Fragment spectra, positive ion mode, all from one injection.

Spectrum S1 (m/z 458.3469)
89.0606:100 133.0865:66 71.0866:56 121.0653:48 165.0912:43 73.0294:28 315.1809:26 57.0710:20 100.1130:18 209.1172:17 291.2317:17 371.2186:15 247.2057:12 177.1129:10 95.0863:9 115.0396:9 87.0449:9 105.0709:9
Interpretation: [M+NH4]+ of C25H44O6; a weak lead is CCCCCCCCCc1ccc(OCCOCCOCCOCCOCCO)cc1 or something close to it. RT 15.2 min.
Annotated peaks: 315.1809 C16H27O6+ (loss of C9H21N) | 247.2057 C17H27O+ | 209.1172 C12H17O3+ | 165.0912 C10H13O2+ | 121.0653 C8H9O+ | 115.0396 C5H7O3+ | 105.0709 C8H9+ | 95.0863 C7H11+ | 87.0449 C4H7O2+ | 73.0294 C3H5O2+ | 71.0866 C5H11+ | 57.0710 C4H9+
Structure candidates for C25H44O6 [M+NH4]+, most likely first: 0.17 CCCCCCCCCc1ccc(OCCOCCOCCOCCOCCO)cc1 | 0.13 CCCCCCC(C)(C)c1ccc(OCCOCCOCCOCCOCCO)cc1 | 0.70 other

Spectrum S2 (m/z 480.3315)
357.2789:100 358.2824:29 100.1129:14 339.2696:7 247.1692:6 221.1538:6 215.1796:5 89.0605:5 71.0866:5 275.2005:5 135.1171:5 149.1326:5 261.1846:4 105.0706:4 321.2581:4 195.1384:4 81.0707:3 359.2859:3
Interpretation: Ion formula probably C27H46NO6+. Likely class: Steroids and steroid derivatives. RT 15.2 min.
Annotated peaks: 357.2789 C24H37O2+ (loss of C3H9NO4) | 339.2696 C24H35O+ (loss of C3H11NO5) | 275.2005 C18H27O2+ | 247.1692 C16H23O2+ | 221.1538 C14H21O2+ | 215.1796 C16H23+ | 149.1326 C11H17+ | 135.1171 C10H15+ | 71.0866 C5H11+

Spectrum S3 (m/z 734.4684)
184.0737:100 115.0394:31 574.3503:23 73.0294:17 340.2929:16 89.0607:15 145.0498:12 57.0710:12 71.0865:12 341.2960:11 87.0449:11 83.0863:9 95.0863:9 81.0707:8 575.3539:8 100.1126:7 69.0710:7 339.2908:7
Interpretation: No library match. No formula scored well. Fragments with one fitting formula: 115.0394 C5H7O3+, 100.1126 C6H14N+, 95.0863 C7H11+, 89.0607 C4H9O2+, 87.0449 C4H7O2+, 83.0863 C6H11+, 81.0707 C6H9+. RT 15.2 min.

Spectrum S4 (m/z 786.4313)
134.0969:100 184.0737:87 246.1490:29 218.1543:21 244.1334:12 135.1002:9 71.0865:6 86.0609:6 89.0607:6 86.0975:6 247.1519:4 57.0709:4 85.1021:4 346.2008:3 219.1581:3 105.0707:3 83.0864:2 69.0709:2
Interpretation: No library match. No formula scored well. Fragments with one fitting formula: 134.0969 C9H12N+, 89.0607 C4H9O2+, 86.0609 C4H8NO+. RT 15.2 min.

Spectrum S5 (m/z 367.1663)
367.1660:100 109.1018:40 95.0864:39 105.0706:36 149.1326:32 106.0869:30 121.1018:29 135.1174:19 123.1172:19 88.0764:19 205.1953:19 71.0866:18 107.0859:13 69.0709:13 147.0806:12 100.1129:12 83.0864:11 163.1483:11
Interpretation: Ion formula probably C24H24NaO2+. This ion alone may not settle the call. RT 15.2 min.
Annotated peaks: 367.1660 C24H24NaO2+ (precursor) | 163.1483 C12H19+ | 149.1326 C11H17+ | 147.0806 C10H11O+ | 135.1174 C10H15+ | 123.1172 C9H15+ | 121.1018 C9H13+ | 109.1018 C8H13+ | 107.0859 C8H11+ | 105.0706 C8H9+ | 95.0864 C7H11+ | 83.0864 C6H11+ | 71.0866 C5H11+ | 69.0709 C5H9+

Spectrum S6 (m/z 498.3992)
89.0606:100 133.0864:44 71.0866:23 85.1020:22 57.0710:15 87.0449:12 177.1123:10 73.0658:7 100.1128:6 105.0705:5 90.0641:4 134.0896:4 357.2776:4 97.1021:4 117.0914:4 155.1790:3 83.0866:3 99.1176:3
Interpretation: [M+NH4]+ of C25H52O8; a weak lead is CCCCCCCCCCCOCCOCCOCCOCCOCCOCCOCCO or something close to it. Likely class: Organooxygen compounds. RT 15.1 min.
Annotated peaks: 177.1123 C8H17O4+ | 133.0864 C6H13O3+ | 105.0705 C8H9+ | 89.0606 C4H9O2+ | 87.0449 C4H7O2+ | 85.1020 C6H13+ | 73.0658 C4H9O+ | 71.0866 C5H11+ | 57.0710 C4H9+
Structure candidates for C25H52O8 [M+NH4]+, most likely first: 0.30 CCCCCCCCCCOCC(C)OCCOCCOCCOCCOCCOCCO | 0.12 CCCCCCCCCCCOCCOCCOCCOCCOCCOCCOCCO | 0.58 other

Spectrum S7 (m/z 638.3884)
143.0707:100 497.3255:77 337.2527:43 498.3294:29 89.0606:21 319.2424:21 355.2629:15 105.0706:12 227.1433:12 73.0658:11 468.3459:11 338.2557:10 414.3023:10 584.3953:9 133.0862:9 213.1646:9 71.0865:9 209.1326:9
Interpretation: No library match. No formula scored well. Fragments with one fitting formula: 133.0862 C6H13O3+, 105.0706 C8H9+, 89.0606 C4H9O2+. RT 15.3 min.

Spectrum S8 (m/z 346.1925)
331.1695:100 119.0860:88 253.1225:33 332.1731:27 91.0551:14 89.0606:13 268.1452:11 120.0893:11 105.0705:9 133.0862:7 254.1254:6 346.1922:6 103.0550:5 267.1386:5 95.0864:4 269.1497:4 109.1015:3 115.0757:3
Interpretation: Ion formula probably C22H24N3O+. RT 15.2 min.
Annotated peaks: 346.1922 C22H24N3O+ (precursor) | 331.1695 C21H21N3O+• | 268.1452 C16H18N3O+ (loss of C6H6) | 253.1225 C15H15N3O+• | 119.0860 C9H11+ | 105.0705 C8H9+ | 103.0550 C8H7+ | 95.0864 C7H11+ | 91.0551 C7H7+

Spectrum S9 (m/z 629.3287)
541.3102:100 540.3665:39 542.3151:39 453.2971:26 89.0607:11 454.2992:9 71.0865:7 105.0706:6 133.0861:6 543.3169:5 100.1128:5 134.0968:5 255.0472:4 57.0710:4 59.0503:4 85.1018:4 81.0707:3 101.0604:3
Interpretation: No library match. No formula scored well. Neutral losses: C6H8O6 to 453.2971. Fragments with one fitting formula: 105.0706 C8H9+, 100.1128 C6H14N+, 89.0607 C4H9O2+. RT 15.1 min.

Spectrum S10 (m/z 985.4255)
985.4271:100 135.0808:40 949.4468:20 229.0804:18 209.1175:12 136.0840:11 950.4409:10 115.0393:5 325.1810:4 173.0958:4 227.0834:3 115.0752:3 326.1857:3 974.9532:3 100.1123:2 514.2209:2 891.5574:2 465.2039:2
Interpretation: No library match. No formula scored well. Fragments with one fitting formula: 135.0808 C9H11O+, 115.0393 C5H7O3+, 100.1123 C6H14N+. RT 15.2 min.

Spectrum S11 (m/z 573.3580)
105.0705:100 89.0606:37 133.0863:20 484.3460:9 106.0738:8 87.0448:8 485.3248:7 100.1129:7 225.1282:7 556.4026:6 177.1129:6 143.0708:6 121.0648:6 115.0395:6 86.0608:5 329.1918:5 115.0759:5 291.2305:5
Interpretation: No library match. No formula scored well. Fragments with one fitting formula: 133.0863 C6H13O3+, 115.0759 C6H11O2+, 115.0395 C5H7O3+, 105.0705 C8H9+, 100.1129 C6H14N+, 89.0606 C4H9O2+, 87.0448 C4H7O2+, 86.0608 C4H8NO+. RT 15.2 min.

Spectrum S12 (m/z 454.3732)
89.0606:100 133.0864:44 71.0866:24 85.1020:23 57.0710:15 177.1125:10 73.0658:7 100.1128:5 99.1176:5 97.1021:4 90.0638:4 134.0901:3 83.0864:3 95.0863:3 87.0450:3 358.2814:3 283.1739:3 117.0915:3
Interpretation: [M+NH4]+ of C23H48O7; a weak lead is CCCCCCCCCCCOCCOCCOCCOCCOCCOCCO or something close to it. Likely class: Organooxygen compounds. RT 15.2 min.
Annotated peaks: 177.1125 C8H17O4+ | 133.0864 C6H13O3+ | 99.1176 C7H15+ | 97.1021 C7H13+ | 89.0606 C4H9O2+ | 85.1020 C6H13+ | 73.0658 C4H9O+ | 71.0866 C5H11+ | 57.0710 C4H9+
Structure candidates for C23H48O7 [M+NH4]+, most likely first: 0.65 CCCCCCCCCCCOCCOCCOCCOCCOCCOCCO | 0.35 other

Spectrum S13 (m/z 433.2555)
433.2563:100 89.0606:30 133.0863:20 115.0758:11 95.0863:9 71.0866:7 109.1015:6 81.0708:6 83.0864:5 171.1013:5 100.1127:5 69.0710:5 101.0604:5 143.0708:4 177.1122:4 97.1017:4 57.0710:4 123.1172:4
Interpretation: Ion C23H38NaO6+, likely [M+Na]+ of C23H38O6; structure open. This ion alone may not settle the call. RT 15.3 min.
Annotated peaks: 433.2563 C23H38NaO6+ (precursor) | 171.1013 C9H15O3+ | 123.1172 C9H15+ | 115.0758 C6H11O2+ | 109.1015 C8H13+ | 101.0604 C5H9O2+ | 97.1017 C7H13+ | 95.0863 C7H11+ | 83.0864 C6H11+ | 81.0708 C6H9+ | 71.0866 C5H11+ | 69.0710 C5H9+ | 57.0710 C4H9+

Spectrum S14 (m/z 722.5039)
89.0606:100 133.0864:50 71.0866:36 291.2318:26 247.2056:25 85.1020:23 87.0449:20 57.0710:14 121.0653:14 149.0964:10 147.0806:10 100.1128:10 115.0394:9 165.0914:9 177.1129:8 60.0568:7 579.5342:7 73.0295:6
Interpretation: [M+NH4]+ of C37H68O12; a weak lead is CCCCCCCCCc1ccc(OCCOCCOCCOCCOCCOCCOCCOCCOCCOCCOCCO)cc1 or something close to it. Likely class: Phenol ethers. RT 15.1 min.
Annotated peaks: 291.2318 C19H31O2+ | 247.2056 C17H27O+ | 177.1129 C8H17O4+ | 165.0914 C10H13O2+ | 149.0964 C10H13O+ | 147.0806 C10H11O+ | 133.0864 C6H13O3+ | 121.0653 C8H9O+ | 115.0394 C5H7O3+ | 89.0606 C4H9O2+ | 87.0449 C4H7O2+ | 85.1020 C6H13+ | 73.0295 C3H5O2+ | 71.0866 C5H11+ | 57.0710 C4H9+
Structure candidates for C37H68O12 [M+NH4]+, most likely first: 0.37 CCCCCCCCCc1ccc(OCCOCCOCCOCCOCCOCCOCCOCCOCCOCCOCCO)cc1 | 0.11 CCCCCCC(C)(C)c1ccc(OCCOCCOCCOCCOCCOCCOCCOCCOCCOCCOCCO)cc1 | 0.06 CCC(C)CCC(CC)c1ccc(OCCOCCOCCOCCOCCOCCOCCOCCOCCOCCOCCO)cc1 | 0.46 other

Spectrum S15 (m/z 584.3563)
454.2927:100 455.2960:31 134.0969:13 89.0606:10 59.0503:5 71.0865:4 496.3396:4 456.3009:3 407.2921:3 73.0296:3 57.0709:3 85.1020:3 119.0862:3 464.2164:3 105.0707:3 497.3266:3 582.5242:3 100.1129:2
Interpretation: Ion C32H51NNaO7+, likely [M+Na]+ of C32H51NO7; structure open. Likely class: Steroids and steroid derivatives. This ion alone may not settle the call. RT 15.3 min.
Annotated peaks: 454.2927 C26H41NNaO4+ (loss of C6H10O3) | 134.0969 C9H12N+ | 71.0865 C5H11+ | 59.0503 C3H7O+

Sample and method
Organism or sample type: Fusarium fujikuroi
Acquired on: Q Exactive
Study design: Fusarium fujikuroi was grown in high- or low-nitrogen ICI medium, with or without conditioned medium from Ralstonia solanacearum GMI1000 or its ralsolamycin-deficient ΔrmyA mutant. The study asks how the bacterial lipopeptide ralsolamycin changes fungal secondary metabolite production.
Run details: material: culture extract; medium: high-nitrogen ICI medium (60 mM NH4NO3); treatment: conditioned medium of R. solanacearum GMI1000 (ralsolamycin producer)
Study: Fusarium
Keywords: Co-Culture 10% ICI 100% ICI
Accession: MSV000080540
